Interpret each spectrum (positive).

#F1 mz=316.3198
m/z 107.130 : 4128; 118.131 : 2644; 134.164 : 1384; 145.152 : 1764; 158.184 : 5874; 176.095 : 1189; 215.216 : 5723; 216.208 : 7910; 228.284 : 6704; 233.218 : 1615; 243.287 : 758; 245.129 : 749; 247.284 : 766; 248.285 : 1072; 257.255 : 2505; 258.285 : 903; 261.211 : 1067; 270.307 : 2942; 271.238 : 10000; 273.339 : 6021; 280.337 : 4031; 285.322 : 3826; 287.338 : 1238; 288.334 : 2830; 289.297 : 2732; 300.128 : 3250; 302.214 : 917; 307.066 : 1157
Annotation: Best ion formula, uncertain: C19H42NO2+. A better scan would help confirm this. Much of the strong signal is not assigned to this ion. Eluted at 11.4 min.

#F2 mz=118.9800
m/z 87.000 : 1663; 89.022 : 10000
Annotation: Reads as inorganic or metal-containing ion. A better scan would help confirm this. Eluted at 11.5 min.

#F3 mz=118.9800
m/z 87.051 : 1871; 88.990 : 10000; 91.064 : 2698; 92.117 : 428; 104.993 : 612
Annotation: Reads as inorganic or metal-containing ion. A better scan would help confirm this. Eluted at 11.5 min.

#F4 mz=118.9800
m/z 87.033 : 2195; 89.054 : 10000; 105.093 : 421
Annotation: Reads as inorganic or metal-containing ion. A better scan would help confirm this. Eluted at 11.5 min.

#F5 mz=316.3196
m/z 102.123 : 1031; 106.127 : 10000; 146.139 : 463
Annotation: Best ion formula, uncertain: C19H42NO2+. A better scan would help confirm this. Much of the strong signal is not assigned to this ion. Eluted at 11.4 min.

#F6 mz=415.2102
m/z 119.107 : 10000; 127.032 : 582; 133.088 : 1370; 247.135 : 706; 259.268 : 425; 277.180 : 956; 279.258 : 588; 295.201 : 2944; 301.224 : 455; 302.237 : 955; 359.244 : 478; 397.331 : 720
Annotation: Best ion formula, uncertain: C24H31O6+. A better scan would help confirm this. Eluted at 11.4 min.
Peaks:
119.107 = C6H15O2+
277.180 = C17H25O3+

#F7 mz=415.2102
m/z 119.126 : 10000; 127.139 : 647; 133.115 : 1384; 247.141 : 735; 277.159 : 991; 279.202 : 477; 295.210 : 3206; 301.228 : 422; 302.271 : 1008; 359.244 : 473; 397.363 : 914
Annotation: Best ion formula, uncertain: C24H31O6+. A better scan would help confirm this. Much of the strong signal is not assigned to this ion. Eluted at 11.4 min.

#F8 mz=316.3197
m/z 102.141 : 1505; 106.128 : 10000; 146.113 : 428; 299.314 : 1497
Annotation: Best ion formula, uncertain: C19H42NO2+. A better scan would help confirm this. Much of the strong signal is not assigned to this ion. Eluted at 11.4 min.

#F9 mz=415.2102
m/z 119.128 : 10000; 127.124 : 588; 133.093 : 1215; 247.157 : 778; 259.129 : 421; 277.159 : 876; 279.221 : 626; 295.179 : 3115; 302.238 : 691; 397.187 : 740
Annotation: Best ion formula, uncertain: C22H32NaO6+. A better scan would help confirm this. Much of the strong signal is not assigned to this ion. Eluted at 11.4 min.

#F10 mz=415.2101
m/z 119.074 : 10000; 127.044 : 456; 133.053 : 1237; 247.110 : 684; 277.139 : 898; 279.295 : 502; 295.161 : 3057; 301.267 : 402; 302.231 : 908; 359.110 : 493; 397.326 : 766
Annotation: Best ion formula, uncertain: C24H31O6+. A better scan would help confirm this. Much of the strong signal is not assigned to this ion. Eluted at 11.5 min.

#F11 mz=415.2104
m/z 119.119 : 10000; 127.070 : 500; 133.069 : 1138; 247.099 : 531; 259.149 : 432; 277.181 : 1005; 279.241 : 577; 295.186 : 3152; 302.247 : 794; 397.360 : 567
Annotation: Best ion formula, uncertain: C24H31O6+. A better scan would help confirm this. Much of the strong signal is not assigned to this ion. Eluted at 11.4 min.

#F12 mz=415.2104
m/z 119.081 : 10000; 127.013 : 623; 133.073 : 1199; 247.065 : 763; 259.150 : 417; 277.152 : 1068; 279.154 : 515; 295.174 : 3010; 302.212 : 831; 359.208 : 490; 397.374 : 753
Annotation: Best ion formula, uncertain: C24H31O6+. Much of the strong signal is not assigned to this ion. Eluted at 11.5 min.

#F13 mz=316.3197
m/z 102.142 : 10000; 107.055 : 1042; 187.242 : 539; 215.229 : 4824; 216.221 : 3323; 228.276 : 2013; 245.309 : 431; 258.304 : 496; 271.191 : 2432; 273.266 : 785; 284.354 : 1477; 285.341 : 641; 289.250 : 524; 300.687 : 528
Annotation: Best ion formula, uncertain: C19H42NO2+. A better scan would help confirm this. Much of the strong signal is not assigned to this ion. Eluted at 11.4 min.

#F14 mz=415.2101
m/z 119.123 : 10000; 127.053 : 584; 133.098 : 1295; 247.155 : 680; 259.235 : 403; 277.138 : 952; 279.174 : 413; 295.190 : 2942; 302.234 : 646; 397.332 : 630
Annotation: Best ion formula, uncertain: C22H32NaO6+. A better scan would help confirm this. Much of the strong signal is not assigned to this ion. Eluted at 11.4 min.

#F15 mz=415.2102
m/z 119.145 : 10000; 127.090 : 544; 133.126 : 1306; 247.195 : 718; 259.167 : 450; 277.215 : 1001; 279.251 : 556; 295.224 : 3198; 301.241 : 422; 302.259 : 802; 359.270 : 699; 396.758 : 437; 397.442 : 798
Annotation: Best ion formula, uncertain: C24H31O6+. A better scan would help confirm this. Much of the strong signal is not assigned to this ion. Eluted at 11.5 min.

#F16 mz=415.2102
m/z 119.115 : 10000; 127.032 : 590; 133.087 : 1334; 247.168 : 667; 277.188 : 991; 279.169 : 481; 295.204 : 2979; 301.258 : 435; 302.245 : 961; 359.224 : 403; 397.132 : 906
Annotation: Best ion formula, uncertain: C24H31O6+. A better scan would help confirm this. Much of the strong signal is not assigned to this ion. Eluted at 11.4 min.

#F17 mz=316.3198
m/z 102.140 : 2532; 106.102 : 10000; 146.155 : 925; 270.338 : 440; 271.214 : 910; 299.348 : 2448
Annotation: Best ion formula, uncertain: C19H42NO2+. A better scan would help confirm this. Much of the strong signal is not assigned to this ion. Eluted at 11.4 min.

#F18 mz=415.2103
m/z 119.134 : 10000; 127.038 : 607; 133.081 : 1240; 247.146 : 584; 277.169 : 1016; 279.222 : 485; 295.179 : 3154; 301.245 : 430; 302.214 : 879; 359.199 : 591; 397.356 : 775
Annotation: Best ion formula, uncertain: C24H31O6+. A better scan would help confirm this. Much of the strong signal is not assigned to this ion. Eluted at 11.5 min.

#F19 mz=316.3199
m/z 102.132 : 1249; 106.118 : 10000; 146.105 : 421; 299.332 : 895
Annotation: Best ion formula, uncertain: C19H42NO2+. A better scan would help confirm this. Much of the strong signal is not assigned to this ion. Eluted at 11.4 min.

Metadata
Species: Homo sapiens
MS platform: LTQ Orbitrap Velos (Thermo Scientific)
Material: maternal plasma
Study: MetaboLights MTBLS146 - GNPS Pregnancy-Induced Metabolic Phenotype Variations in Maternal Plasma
Tags: Homo sapiens
Accession: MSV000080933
